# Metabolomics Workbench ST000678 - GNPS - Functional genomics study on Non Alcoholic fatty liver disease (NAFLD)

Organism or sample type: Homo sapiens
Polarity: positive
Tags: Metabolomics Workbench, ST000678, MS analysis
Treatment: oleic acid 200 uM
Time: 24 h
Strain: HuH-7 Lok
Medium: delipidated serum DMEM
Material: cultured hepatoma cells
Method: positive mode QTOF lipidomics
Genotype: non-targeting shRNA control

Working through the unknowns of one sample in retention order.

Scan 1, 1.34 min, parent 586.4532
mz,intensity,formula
89.073,1,
133.085,2,C6H13O3+
175.096,1,C8H15O4+
177.109,3,
221.134,1,
287.258,1,C17H35O3+
313.275,2,
371.237,3,
415.239,1,
415.263,4,
439.302,1,
498.412,1,
569.425,12,C29H61O10+ (loss of NH3)
586.453,100,precursor
-> C29H64NO10+; most likely C29H60O10 as [M+NH4]+. No structure assigned. Likely class: Organooxygen compounds. A better scan would help confirm this.
Possible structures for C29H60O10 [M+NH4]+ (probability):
  CCCCCCCCCCCOCCOCCOCCOCCOCCOCCOCCOCCOCCO: 0.22
  CCCCCCCCCC(C)OCCOCCOCCOCCOCCOCCOCCOCCOCCO (in silico): 0.05
  none of these: 0.73

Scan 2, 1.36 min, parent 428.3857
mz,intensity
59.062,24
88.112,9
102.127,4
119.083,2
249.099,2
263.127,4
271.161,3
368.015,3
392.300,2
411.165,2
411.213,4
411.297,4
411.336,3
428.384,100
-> Low-mass fragments fit 102.127 C6H16N+, 88.112 C5H14N+. No formula scored well. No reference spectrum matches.

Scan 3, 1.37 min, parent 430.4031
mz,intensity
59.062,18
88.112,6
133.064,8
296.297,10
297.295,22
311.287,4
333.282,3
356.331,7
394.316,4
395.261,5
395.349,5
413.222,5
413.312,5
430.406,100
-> Low-mass fragments fit 88.112 C5H14N+. No formula scored well. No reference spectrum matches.

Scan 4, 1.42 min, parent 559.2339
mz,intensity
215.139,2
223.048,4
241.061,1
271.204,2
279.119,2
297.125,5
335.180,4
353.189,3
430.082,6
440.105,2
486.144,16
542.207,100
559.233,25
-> Neutral losses: NH3 to 542.207. Formula candidates: C25H39N2O10S+ (score 0.27, explains 95%). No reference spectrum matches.

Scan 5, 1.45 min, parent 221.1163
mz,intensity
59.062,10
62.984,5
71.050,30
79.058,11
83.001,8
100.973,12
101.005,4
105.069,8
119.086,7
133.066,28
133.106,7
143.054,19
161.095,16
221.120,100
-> Ion formula probably C13H17O3+. This spectrum alone may not be enough to confirm it.

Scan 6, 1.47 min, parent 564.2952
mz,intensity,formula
119.086,26,C9H11+
129.053,1,
133.064,5,C9H9O+
191.106,4,
279.123,11,C15H19O5+
413.196,14,C24H29O6+
427.177,2,
439.135,4,
518.155,3,
547.269,100,C33H39O7+ (loss of NH3)
564.297,44,precursor
-> Ion formula probably C33H42NO7+.

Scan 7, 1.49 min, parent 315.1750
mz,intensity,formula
59.065,1,
72.082,2,
88.112,1,
90.091,2,
91.055,16,C7H7+
115.054,12,C9H7+
117.070,100,C9H9+
193.101,3,
195.117,6,C15H15+
214.115,2,
297.169,2,
297.293,2,
298.247,1,
315.175,60,precursor
-> Ion formula probably C23H23O+.

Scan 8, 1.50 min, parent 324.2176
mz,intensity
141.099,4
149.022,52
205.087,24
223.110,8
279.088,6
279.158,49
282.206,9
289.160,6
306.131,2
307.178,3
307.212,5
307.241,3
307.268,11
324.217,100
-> Ion formula C18H30NO4+; adduct and structure open. A better scan would help confirm this.

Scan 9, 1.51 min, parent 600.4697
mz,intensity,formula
59.062,2,
89.061,2,
133.086,5,C6H13O3+
177.111,3,C8H17O4+
221.139,1,C10H21O5+
265.165,1,C12H25O6+
327.209,1,
371.233,1,
415.252,27,C18H39O10+
518.317,1,
582.289,1,
583.444,5,C30H63O10+ (loss of NH3)
598.548,1,
600.469,100,precursor
-> [M+NH4]+ of C30H62O10; a weak lead is Polidocanol, CCCCCCCCCCCCOCCOCCOCCOCCOCCOCCOCCOCCOCCO or something close to it. Likely class: Organooxygen compounds.
Possible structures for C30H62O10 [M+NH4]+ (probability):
  Polidocanol, CCCCCCCCCCCCOCCOCCOCCOCCOCCOCCOCCOCCOCCO: 0.64
  CCCCCCCCCCC(C)OCCOCCOCCOCCOCCOCCOCCOCCOCCO (in silico): 0.03
  none of these: 0.33

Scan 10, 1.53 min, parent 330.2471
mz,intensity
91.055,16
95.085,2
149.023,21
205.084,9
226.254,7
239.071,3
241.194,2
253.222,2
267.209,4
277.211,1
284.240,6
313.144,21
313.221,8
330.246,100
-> C18H36NO2S+; most likely C18H35NO2S as [M+H]+. No structure assigned.

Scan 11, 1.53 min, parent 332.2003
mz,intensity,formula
91.054,12,C7H7+
115.054,7,C9H7+
117.070,97,C9H9+
149.061,2,
193.102,3,
195.116,5,C15H15+
240.265,3,
284.288,1,
315.175,100,C23H23O+ (loss of NH3)
315.224,2,
332.204,9,precursor
-> Ion formula probably C23H26NO+.

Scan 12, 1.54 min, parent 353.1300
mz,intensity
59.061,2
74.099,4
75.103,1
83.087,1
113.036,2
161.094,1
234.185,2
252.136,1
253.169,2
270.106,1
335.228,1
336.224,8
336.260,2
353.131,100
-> Ion formula probably C23H22KO+. Another ion of the same compound would help confirm this.

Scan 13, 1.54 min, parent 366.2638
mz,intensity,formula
88.077,1,
88.113,100,C5H14N+
133.088,1,
195.120,2,
279.100,2,
324.181,1,
331.265,1,
348.290,3,
349.181,1,
349.293,12,
366.265,40,precursor
-> Ion formula probably C21H36NO4+.
Possible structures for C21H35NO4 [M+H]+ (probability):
  CCCCCCCCCCCCNC(Cc1ccc(O)c(O)c1)C(=O)O: 0.05
  none of these: 0.95

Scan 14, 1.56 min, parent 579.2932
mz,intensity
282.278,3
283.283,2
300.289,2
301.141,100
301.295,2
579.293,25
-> Ion formula probably C32H44NaO8+.

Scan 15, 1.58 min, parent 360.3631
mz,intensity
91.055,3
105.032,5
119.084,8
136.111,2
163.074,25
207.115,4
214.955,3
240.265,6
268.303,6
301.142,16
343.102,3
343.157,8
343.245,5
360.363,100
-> Ion formula probably C25H46N+. This spectrum alone may not be enough to confirm it.

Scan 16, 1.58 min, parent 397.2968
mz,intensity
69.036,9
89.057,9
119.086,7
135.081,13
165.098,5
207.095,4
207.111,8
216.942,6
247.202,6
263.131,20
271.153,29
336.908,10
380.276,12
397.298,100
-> Low-mass fragments fit 135.081 C9H11O+, 119.086 C9H11+. No formula scored well. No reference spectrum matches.

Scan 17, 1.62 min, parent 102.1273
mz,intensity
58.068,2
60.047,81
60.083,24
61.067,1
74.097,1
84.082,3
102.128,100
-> Ion formula probably C6H16N+.

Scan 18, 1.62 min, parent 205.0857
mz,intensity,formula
65.038,3,
93.036,4,
118.083,3,
121.030,7,
149.023,100,C8H5O3+ (loss of C4H8)
149.106,3,
149.134,2,
170.082,5,
187.114,3,
205.086,18,precursor
-> Likely Monobutyl phthalate, CCCCOC(=O)c1ccccc1C(=O)O or a close isomer (C12H14O4, [M+H-H2O]+). Likely class: Benzene and substituted derivatives.
Possible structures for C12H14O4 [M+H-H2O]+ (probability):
  Monobutyl phthalate, CCCCOC(=O)c1ccccc1C(=O)O: 0.38
  none of these: 0.62

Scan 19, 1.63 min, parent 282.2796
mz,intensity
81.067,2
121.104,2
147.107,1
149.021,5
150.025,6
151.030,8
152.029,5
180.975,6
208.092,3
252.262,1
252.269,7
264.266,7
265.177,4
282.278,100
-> Ion formula probably C18H36NO+.

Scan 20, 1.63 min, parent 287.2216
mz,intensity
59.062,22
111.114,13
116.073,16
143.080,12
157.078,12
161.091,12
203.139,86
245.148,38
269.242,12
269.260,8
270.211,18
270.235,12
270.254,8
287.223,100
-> Ion formula probably C16H31O4+. A better scan would help confirm this.

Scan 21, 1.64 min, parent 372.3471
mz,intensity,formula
59.062,2,
119.083,2,
133.064,23,
144.094,3,
151.072,2,
159.116,51,C12H15+
205.122,5,
283.263,78,C18H35O2+ (loss of C4H11NO)
309.181,7,
337.245,2,
355.111,6,
355.192,15,
355.267,2,
372.346,100,precursor
-> Likely 2-hexadecanoyloxyethyl-(2-hydroxyethyl)-dimethylazanium, CCCCCCCCCCCCCCCC(=O)OCC[N+](C)(C)CCO or a close isomer (C22H46NO3, [M]+).
Possible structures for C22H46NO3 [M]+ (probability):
  2-hexadecanoyloxyethyl-(2-hydroxyethyl)-dimethylazanium, CCCCCCCCCCCCCCCC(=O)OCC[N+](C)(C)CCO: 0.71
  none of these: 0.29

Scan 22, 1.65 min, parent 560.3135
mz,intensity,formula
104.104,1,
104.112,1,
162.954,2,
177.113,1,
282.296,2,
339.296,1,
403.225,2,C20H36O6P+
501.238,14,C23H43KO7P+ (loss of C3H9N)
543.205,4,
543.314,1,
543.367,1,
543.395,7,
560.311,100,precursor
-> A weak lead: LPC 18:1, C26H52NO7P, [M+K]+. A better scan would help confirm this.

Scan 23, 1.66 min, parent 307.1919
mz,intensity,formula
71.088,1,
121.029,3,
149.023,100,C8H5O3+
177.054,25,C10H9O3+
195.065,9,C10H11O4+
307.189,22,precursor
-> [M+H]+ of C18H26O4; a weak lead is 2-O-(3-methylbutyl) 1-O-pentyl benzene-1,2-dicarboxylate, CCCCCOC(=O)c1ccccc1C(=O)OCCC(C)C or something close to it. Likely class: Benzene and substituted derivatives.

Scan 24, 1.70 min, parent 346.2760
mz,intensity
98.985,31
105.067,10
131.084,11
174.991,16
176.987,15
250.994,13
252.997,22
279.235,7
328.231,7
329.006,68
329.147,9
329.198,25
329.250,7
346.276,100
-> Ion formula probably C22H36NO2+. A better scan would help confirm this. Much of the strong signal is not assigned to this ion.

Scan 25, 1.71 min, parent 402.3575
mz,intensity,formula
88.110,1,
209.080,1,
244.231,1,
257.004,1,
283.263,56,C18H35O2+
286.199,12,
301.132,1,
342.090,3,
361.208,2,
385.217,3,
402.358,100,precursor
-> Ion formula probably C23H48NO4+. A better scan would help confirm this.

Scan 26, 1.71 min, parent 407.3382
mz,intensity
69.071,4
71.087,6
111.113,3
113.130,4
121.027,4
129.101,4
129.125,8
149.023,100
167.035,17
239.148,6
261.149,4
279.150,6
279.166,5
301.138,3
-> Ion formula probably C22H47O6+. Another ion of the same compound would help confirm this.

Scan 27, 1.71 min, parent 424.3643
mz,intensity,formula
89.060,13,
129.124,2,
133.085,17,
149.022,24,
151.094,3,
167.033,4,
177.111,6,
195.121,3,
239.148,84,C10H23O6+
261.152,2,
279.161,4,
407.278,18,
407.338,54,C22H47O6+ (loss of NH3)
424.363,100,precursor
-> Likely Laureth-5, CCCCCCCCCCCCOCCOCCOCCOCCOCCO or a close isomer (C22H46O6, [M+NH4]+). Likely class: Organooxygen compounds. A better scan would help confirm this.
Possible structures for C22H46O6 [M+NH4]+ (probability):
  Laureth-5, CCCCCCCCCCCCOCCOCCOCCOCCOCCO: 0.72
  CCCCCCCC(C)CCCOCCOCCOCCOCCOCCO: 0.03
  CCCCCCCCCC(C)COCCOCCOCCOCCOCCO: 0.03
  CCCCCCCCC(C)CCOCCOCCOCCOCCOCCO: 0.03
  none of these: 0.19

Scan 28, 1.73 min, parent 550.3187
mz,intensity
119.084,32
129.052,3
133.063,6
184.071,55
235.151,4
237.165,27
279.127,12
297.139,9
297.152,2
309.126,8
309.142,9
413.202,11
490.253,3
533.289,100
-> Neutral losses: NH3 to 533.289. No formula scored well. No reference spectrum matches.

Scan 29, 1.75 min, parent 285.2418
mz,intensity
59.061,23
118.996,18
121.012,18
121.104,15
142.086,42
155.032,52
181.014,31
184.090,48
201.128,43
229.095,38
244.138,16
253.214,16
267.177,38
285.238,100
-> Ion formula probably C17H33O3+. A better scan would help confirm this.
